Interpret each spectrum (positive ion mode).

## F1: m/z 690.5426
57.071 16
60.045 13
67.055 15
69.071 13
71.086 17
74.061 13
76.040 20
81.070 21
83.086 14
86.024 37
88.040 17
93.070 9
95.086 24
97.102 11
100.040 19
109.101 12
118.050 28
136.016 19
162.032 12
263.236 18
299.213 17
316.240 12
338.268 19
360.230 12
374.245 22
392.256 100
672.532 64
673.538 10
Low-mass fragments fit 118.050 C4H8NO3+, 109.101 C8H13+, 100.040 C4H6NO2+, 97.102 C7H13+, 95.086 C7H11+, 93.070 C7H9+, 88.040 C3H6NO2+, 86.024 C3H4NO2+, 83.086 C6H11+, 81.070 C6H9+, 76.040 C2H6NO2+, 74.061 C3H8NO+, 71.086 C5H11+, 69.071 C5H9+, 67.055 C5H7+. Ranked ion formulas (unconfirmed): C43H73NNaO4+ (score 0.14, explains 83%). RT 16.4 min.

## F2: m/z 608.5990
56.050 3
57.070 3
67.055 4 C5H7+
69.071 4
71.086 4 C5H11+
79.054 3
81.070 6 C6H9+
82.066 15 C5H8N+
83.086 3
93.070 4 C7H9+
95.086 6 C7H11+
96.081 3
107.085 3
121.101 3
224.237 10 C15H30N+
236.237 100 C16H30N+
237.240 6
238.253 5 C16H32N+
250.253 53 C17H32N+
251.256 3
252.268 3
254.248 10 C16H32NO+
264.268 30
268.263 6
282.278 3
572.576 8 C39H74NO+ loss of 2 H2O
590.587 45 C39H76NO2+ loss of H2O
591.589 8
C39H78NO3+; most likely C39H77NO3 as [M+H]+. No structure assigned. RT 16.4 min.

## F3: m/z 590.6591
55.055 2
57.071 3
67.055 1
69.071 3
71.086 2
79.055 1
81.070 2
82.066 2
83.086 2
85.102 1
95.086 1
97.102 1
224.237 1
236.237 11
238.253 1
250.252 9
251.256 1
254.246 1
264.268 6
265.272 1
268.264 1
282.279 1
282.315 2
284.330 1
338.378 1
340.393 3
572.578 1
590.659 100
Low-mass fragments fit 97.102 C7H13+, 95.086 C7H11+, 85.102 C6H13+, 83.086 C6H11+, 82.066 C5H8N+, 81.070 C6H9+, 79.055 C6H7+, 71.086 C5H11+, 69.071 C5H9+, 67.055 C5H7+. RT 16.4 min.

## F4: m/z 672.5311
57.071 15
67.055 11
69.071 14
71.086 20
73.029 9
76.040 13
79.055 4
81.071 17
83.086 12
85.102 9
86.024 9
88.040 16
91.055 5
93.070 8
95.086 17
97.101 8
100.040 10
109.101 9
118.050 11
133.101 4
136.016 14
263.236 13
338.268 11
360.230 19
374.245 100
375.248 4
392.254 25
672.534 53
Low-mass fragments fit 118.050 C4H8NO3+, 109.101 C8H13+, 100.040 C4H6NO2+, 97.101 C7H13+, 95.086 C7H11+, 93.070 C7H9+, 88.040 C3H6NO2+, 86.024 C3H4NO2+, 85.102 C6H13+, 83.086 C6H11+, 81.071 C6H9+, 76.040 C2H6NO2+, 73.029 C3H5O2+, 71.086 C5H11+, 67.055 C5H7+. Ranked ion formulas (unconfirmed): C40H70N3O5+ (score 0.10, explains 86%). RT 16.5 min.

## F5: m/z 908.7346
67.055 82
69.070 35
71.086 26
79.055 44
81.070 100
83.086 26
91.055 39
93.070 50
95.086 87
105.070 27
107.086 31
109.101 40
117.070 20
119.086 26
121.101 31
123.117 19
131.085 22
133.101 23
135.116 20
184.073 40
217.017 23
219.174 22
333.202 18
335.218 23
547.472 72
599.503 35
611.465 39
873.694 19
Low-mass fragments fit 133.101 C10H13+, 131.085 C10H11+, 123.117 C9H15+, 121.101 C9H13+, 119.086 C9H11+, 117.070 C9H9+, 109.101 C8H13+, 107.086 C8H11+, 105.070 C8H9+, 95.086 C7H11+, 93.070 C7H9+, 91.055 C7H7+, 83.086 C6H11+, 81.070 C6H9+, 79.055 C6H7+, 71.086 C5H11+, 69.070 C5H9+, 67.055 C5H7+. Possible markers: 91.055 (benzyl or tropylium). RT 16.3 min.

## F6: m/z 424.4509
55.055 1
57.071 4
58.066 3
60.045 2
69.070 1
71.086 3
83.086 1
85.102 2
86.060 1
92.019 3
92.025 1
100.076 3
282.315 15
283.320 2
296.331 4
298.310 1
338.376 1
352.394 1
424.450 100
The ion is C28H58NO+. RT 16.5 min.

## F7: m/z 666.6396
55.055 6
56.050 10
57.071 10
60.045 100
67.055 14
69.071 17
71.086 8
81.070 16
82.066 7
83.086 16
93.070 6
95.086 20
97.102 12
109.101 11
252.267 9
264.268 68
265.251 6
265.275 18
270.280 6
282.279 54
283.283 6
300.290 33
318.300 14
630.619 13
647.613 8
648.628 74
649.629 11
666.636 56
Precursor loses 2 H2O to 630.619. Low-mass fragments fit 109.101 C8H13+, 97.102 C7H13+, 95.086 C7H11+, 93.070 C7H9+, 83.086 C6H11+, 82.066 C5H8N+, 81.070 C6H9+, 69.071 C5H9+, 67.055 C5H7+. RT 16.3 min.

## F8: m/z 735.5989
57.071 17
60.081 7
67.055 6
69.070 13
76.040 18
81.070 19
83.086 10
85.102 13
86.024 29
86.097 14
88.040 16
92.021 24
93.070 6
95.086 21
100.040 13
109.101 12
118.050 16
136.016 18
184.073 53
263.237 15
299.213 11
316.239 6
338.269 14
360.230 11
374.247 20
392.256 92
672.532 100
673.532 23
Low-mass fragments fit 118.050 C4H8NO3+, 109.101 C8H13+, 100.040 C4H6NO2+, 95.086 C7H11+, 93.070 C7H9+, 88.040 C3H6NO2+, 86.097 C5H12N+, 86.024 C3H4NO2+, 85.102 C6H13+, 83.086 C6H11+, 81.070 C6H9+, 76.040 C2H6NO2+, 69.070 C5H9+, 67.055 C5H7+, 60.081 C3H10N+, 57.071 C4H9+. RT 16.4 min.

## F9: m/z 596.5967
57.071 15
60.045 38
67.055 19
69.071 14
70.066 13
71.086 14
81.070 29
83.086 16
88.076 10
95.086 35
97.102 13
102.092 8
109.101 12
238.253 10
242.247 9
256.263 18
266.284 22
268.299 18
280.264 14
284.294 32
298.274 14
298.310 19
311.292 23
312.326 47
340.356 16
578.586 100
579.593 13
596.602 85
The ion is C38H78NO3+. RT 16.3 min.

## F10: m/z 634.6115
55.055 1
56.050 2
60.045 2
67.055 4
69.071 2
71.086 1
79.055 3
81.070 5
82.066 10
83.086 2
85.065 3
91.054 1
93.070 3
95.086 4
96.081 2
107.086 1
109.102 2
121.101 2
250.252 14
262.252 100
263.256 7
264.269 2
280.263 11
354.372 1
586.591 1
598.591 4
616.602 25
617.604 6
The ion is C41H80NO3+. RT 16.4 min.

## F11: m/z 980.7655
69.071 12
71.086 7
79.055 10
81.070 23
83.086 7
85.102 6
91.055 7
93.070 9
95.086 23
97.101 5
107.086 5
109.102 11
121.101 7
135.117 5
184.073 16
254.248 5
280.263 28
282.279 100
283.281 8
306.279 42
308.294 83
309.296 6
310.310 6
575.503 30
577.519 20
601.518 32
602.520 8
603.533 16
Low-mass fragments fit 121.101 C9H13+, 109.102 C8H13+, 107.086 C8H11+, 97.101 C7H13+, 95.086 C7H11+, 93.070 C7H9+, 91.055 C7H7+, 85.102 C6H13+, 83.086 C6H11+, 81.070 C6H9+, 79.055 C6H7+, 71.086 C5H11+, 69.071 C5H9+. RT 16.4 min.

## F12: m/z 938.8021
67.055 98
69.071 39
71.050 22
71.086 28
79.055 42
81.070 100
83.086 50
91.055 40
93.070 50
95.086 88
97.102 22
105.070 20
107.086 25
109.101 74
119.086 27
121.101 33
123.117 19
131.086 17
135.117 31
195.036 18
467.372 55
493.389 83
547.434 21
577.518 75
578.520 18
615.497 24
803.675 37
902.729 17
Low-mass fragments fit 135.117 C10H15+, 131.086 C10H11+, 123.117 C9H15+, 121.101 C9H13+, 119.086 C9H11+, 109.101 C8H13+, 107.086 C8H11+, 105.070 C8H9+, 97.102 C7H13+, 95.086 C7H11+, 93.070 C7H9+, 91.055 C7H7+, 83.086 C6H11+, 81.070 C6H9+, 79.055 C6H7+, 71.086 C5H11+, 71.050 C4H7O+, 69.071 C5H9+, 67.055 C5H7+. Possible markers: 91.055 (benzyl or tropylium). RT 16.4 min.

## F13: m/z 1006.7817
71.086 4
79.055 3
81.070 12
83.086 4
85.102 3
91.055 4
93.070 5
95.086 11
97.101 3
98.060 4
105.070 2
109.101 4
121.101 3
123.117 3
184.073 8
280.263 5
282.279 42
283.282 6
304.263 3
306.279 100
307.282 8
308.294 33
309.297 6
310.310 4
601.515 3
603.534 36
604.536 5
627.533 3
Ion formula probably C59H109NO9P+. RT 16.5 min.

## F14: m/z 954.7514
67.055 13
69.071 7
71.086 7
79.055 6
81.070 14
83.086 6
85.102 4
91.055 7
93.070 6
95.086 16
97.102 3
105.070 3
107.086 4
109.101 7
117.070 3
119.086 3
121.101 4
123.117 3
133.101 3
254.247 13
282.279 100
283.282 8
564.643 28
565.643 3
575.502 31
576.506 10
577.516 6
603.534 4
Ion formula probably C55H105NO9P+. RT 16.4 min.

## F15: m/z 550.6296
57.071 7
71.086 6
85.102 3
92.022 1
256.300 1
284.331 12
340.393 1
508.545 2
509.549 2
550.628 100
The ion is C38H80N+. RT 16.4 min.

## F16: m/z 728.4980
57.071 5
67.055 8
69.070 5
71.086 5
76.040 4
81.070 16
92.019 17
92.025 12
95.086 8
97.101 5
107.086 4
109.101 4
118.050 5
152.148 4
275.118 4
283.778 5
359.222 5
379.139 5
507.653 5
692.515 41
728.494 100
Low-mass fragments fit 118.050 C4H8NO3+, 109.101 C8H13+, 107.086 C8H11+, 97.101 C7H13+, 95.086 C7H11+, 92.025 C4H2N3+, 81.070 C6H9+, 76.040 C2H6NO2+, 71.086 C5H11+, 69.070 C5H9+. RT 16.4 min.

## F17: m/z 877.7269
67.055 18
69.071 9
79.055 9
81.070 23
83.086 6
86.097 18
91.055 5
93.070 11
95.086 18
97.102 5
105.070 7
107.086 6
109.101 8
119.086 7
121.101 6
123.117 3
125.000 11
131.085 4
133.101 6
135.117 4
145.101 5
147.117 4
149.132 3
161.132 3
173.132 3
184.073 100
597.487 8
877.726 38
Low-mass fragments fit 133.101 C10H13+, 121.101 C9H13+, 119.086 C9H11+, 109.101 C8H13+, 107.086 C8H11+, 105.070 C8H9+, 95.086 C7H11+, 93.070 C7H9+, 91.055 C7H7+, 86.097 C5H12N+, 83.086 C6H11+, 81.070 C6H9+, 79.055 C6H7+, 69.071 C5H9+, 67.055 C5H7+. RT 16.4 min.

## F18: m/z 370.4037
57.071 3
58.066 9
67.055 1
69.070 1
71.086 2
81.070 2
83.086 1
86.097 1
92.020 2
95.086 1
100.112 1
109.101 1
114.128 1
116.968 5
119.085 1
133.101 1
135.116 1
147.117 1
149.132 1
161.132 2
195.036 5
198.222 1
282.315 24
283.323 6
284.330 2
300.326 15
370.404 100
The ion is C24H52NO+. RT 16.5 min.

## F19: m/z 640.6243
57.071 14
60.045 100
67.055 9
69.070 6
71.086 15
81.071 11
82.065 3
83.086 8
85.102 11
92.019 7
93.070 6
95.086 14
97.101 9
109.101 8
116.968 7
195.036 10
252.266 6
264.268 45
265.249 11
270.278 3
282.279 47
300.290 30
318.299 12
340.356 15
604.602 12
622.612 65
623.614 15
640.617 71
Low-mass fragments fit 109.101 C8H13+, 97.101 C7H13+, 95.086 C7H11+, 93.070 C7H9+, 85.102 C6H13+, 83.086 C6H11+, 81.071 C6H9+, 71.086 C5H11+, 69.070 C5H9+, 67.055 C5H7+. RT 16.4 min.

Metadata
Organism: Homo sapiens
MS platform: Q-Exactive MS
Study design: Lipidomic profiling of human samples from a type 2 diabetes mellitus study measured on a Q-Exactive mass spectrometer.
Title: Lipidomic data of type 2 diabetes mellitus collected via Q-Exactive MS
Keywords: metabolomics
